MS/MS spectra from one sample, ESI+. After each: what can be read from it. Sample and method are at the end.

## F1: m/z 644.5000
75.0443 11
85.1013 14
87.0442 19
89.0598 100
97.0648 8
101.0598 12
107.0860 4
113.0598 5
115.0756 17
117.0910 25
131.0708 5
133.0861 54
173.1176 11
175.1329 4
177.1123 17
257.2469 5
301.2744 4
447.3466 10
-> Low-mass fragments fit 133.0861 C6H13O3+, 117.0910 C6H13O2+, 115.0756 C6H11O2+, 89.0598 C4H9O2+, 87.0442 C4H7O2+. Observed at 10.8 min.

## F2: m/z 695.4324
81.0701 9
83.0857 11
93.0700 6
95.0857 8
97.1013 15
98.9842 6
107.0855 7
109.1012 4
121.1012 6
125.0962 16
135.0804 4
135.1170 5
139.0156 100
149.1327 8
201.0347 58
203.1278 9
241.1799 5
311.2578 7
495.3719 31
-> Low-mass fragments fit 149.1327 C11H17+, 125.0962 C8H13O+, 97.1013 C7H13+, 83.0857 C6H11+, 81.0701 C6H9+. Observed at 10.7 min.

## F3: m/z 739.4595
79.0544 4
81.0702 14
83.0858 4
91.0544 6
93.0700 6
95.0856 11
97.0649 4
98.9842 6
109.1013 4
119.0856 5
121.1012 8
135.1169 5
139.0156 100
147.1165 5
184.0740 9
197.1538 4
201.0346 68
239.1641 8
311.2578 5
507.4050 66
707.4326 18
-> Mass differences fit CH4O to 707.4326. Low-mass fragments fit 121.1012 C9H13+, 95.0856 C7H11+, 93.0700 C7H9+, 91.0544 C7H7+, 81.0702 C6H9+. Observed at 10.5 min.

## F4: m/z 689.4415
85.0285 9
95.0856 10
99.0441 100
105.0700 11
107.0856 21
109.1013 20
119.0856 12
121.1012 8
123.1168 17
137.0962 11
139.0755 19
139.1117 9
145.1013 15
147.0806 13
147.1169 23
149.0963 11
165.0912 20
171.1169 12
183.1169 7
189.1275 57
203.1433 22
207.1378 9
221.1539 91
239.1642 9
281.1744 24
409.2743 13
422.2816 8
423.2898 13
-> Ranked ion formulas (unconfirmed): C43H61O7+ (score 0.81, explains 100%). The first would be C43H60O7 as [M+H]+. If C43H61O7+: peaks explained: 281.1744 C16H25O4+, 221.1539 C14H21O2+, 189.1275 C13H17O+, 99.0441 C5H7O2+. Observed at 9.6 min.

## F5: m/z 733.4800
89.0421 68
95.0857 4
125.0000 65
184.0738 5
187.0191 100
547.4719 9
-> Ion formula probably C40H71NaO8P+. This ion alone may not settle the call. Observed at 10.8 min.

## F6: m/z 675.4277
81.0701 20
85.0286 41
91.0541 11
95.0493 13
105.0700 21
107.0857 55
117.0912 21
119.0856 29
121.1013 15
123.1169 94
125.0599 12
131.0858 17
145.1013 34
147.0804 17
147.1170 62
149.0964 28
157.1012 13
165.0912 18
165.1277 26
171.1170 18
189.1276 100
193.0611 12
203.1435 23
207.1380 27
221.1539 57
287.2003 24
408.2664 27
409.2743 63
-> Low-mass fragments fit 147.1170 C11H15+, 145.1013 C11H13+, 123.1169 C9H15+, 107.0857 C8H11+, 85.0286 C4H5O2+. Ranked ion formulas (unconfirmed): C42H59O7+ (score 0.13, explains 100%). Observed at 9.0 min.

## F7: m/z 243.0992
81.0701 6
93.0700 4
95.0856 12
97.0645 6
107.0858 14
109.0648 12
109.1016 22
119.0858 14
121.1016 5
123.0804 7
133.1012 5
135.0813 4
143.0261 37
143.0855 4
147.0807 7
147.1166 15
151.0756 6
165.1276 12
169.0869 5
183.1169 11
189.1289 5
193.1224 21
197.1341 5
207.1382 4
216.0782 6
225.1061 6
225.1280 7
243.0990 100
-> C13H16NaO3+; most likely C13H16O3 as [M+Na]+. No structure assigned. This ion alone may not settle the call. Estimated probability 0.74. Observed at 8.1 min.

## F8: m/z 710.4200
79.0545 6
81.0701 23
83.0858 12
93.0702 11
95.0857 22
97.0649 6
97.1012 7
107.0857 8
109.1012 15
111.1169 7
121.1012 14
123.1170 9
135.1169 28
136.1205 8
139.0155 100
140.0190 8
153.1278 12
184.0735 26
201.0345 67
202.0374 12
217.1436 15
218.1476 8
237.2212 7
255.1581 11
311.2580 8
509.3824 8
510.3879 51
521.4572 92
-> Low-mass fragments fit 135.1169 C10H15+, 121.1012 C9H13+, 109.1012 C8H13+, 95.0857 C7H11+, 81.0701 C6H9+. Observed at 10.5 min.

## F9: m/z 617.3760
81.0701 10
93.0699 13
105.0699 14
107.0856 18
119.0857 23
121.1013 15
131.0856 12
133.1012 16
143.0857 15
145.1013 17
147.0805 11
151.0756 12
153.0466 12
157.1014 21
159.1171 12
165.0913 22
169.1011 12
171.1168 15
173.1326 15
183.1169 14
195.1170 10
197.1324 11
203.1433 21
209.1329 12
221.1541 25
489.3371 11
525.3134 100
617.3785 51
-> Low-mass fragments fit 165.0913 C10H13O2+, 157.1014 C12H13+, 145.1013 C11H13+, 119.0857 C9H11+, 107.0856 C8H11+. Ranked ion formulas (unconfirmed): C29H53N4O10+ (score 0.25, explains 100%); C39H54O4P+ (score 0.18, explains 100%). Observed at 10.5 min.

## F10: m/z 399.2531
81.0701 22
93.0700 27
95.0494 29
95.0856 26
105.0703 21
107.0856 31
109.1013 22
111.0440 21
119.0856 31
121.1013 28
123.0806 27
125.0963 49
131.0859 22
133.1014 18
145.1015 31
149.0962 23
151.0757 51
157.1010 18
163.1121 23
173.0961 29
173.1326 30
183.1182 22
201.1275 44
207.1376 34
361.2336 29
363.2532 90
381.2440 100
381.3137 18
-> Main product ions: 207.1376 C13H19O2+, 201.1275 C14H17O+, 151.0757 C9H11O2+, 145.1015 C11H13+, 125.0963 C8H13O+, 119.0856 C9H11+. C25H35O4+; most likely C25H34O4 as [M+H]+. No structure assigned. Estimated probability 0.74. Observed at 9.7 min.

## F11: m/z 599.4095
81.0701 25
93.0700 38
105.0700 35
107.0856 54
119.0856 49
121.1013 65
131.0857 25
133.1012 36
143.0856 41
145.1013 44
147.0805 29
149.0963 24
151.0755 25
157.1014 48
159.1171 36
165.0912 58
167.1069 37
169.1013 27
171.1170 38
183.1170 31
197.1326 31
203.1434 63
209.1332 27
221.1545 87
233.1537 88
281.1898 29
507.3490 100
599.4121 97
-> Assigned ions: 233.1537 C15H21O2+, 221.1545 C14H21O2+, 203.1434 C14H19O+, 121.1013 C9H13+. Ion formula C40H55O4+; adduct and structure open. Estimated probability 0.99. Observed at 9.7 min.

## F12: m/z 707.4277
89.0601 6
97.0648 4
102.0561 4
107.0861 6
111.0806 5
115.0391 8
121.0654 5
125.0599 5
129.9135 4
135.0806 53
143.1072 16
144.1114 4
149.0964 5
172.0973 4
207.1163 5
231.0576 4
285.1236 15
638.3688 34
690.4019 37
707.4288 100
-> Mass differences fit NH3 to 690.4019. Low-mass fragments fit 143.1072 C8H15O2+, 135.0806 C9H11O+, 115.0391 C5H7O3+, 107.0861 C8H11+, 89.0601 C4H9O2+. Ranked ion formulas (unconfirmed): C41H59N2O8+ (score 0.50, explains 78%). Observed at 7.5 min.

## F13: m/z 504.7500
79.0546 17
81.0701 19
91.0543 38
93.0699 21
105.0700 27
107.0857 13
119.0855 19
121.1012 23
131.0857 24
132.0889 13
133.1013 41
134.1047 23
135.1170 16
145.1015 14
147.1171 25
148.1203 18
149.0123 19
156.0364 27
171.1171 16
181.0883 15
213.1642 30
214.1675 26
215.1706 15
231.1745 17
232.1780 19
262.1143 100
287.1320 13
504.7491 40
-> Low-mass fragments fit 147.1171 C11H15+, 133.1013 C10H13+, 131.0857 C10H11+, 105.0700 C8H9+, 91.0543 C7H7+. Observed at 9.3 min.

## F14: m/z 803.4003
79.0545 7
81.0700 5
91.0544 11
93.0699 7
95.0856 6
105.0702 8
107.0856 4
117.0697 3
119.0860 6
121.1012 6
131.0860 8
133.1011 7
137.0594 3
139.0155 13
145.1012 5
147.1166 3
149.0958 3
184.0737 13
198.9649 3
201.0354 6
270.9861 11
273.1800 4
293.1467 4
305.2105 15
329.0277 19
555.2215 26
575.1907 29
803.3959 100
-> Low-mass fragments fit 133.1011 C10H13+, 131.0860 C10H11+, 105.0702 C8H9+, 93.0699 C7H9+, 91.0544 C7H7+. Observed at 10.8 min.

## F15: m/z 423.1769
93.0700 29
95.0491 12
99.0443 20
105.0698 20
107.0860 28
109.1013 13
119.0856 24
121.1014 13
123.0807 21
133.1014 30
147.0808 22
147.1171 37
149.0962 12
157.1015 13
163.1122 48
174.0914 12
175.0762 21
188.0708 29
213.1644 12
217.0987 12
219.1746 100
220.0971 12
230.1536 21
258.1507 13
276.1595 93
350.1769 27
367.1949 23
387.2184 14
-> Mass differences fit C8H13NO5 to 220.0971. Low-mass fragments fit 163.1122 C11H15O+, 147.1171 C11H15+, 133.1014 C10H13+, 107.0860 C8H11+, 93.0700 C7H9+. Ranked ion formulas (unconfirmed): C20H27N2O8+ (score 0.21, explains 83%). Observed at 8.8 min.

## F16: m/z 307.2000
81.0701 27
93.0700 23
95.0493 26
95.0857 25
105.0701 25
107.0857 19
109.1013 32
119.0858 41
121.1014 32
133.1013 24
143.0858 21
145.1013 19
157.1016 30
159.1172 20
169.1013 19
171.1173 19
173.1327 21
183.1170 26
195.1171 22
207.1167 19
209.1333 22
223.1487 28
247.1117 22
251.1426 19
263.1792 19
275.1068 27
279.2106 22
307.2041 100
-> Low-mass fragments fit 157.1016 C12H13+, 121.1014 C9H13+, 119.0858 C9H11+, 109.1013 C8H13+, 81.0701 C6H9+. Observed at 10.3 min.

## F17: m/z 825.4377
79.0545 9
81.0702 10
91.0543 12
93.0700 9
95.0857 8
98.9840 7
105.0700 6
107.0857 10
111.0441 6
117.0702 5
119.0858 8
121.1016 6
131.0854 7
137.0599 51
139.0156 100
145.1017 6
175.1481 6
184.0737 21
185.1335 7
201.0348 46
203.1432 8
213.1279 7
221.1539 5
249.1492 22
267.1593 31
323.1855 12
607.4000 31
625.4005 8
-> Low-mass fragments fit 137.0599 C8H9O2+, 107.0857 C8H11+, 93.0700 C7H9+, 91.0543 C7H7+, 81.0702 C6H9+. Observed at 10.4 min.

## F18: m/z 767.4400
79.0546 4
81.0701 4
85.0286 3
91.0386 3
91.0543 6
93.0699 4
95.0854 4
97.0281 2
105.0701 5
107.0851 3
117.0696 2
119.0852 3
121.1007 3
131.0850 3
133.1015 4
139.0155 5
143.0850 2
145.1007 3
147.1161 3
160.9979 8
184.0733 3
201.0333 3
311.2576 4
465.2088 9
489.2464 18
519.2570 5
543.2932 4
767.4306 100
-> Low-mass fragments fit 105.0701 C8H9+, 95.0854 C7H11+, 93.0699 C7H9+, 91.0543 C7H7+, 81.0701 C6H9+. Observed at 10.8 min.

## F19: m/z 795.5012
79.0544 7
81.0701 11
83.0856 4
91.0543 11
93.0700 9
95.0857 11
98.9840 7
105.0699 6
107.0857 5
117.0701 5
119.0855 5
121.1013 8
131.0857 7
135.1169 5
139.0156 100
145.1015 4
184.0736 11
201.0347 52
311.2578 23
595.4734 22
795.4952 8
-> Low-mass fragments fit 121.1013 C9H13+, 95.0857 C7H11+, 93.0700 C7H9+, 91.0543 C7H7+, 81.0701 C6H9+. Observed at 10.8 min.

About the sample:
Species: Pseudo-nitzschia galaxiae
MS platform: Q-Exactive
Extract: unfiltered
Material: culture dissolved organic matter
Project: Pseudonitzschia Metabolomes
Accession: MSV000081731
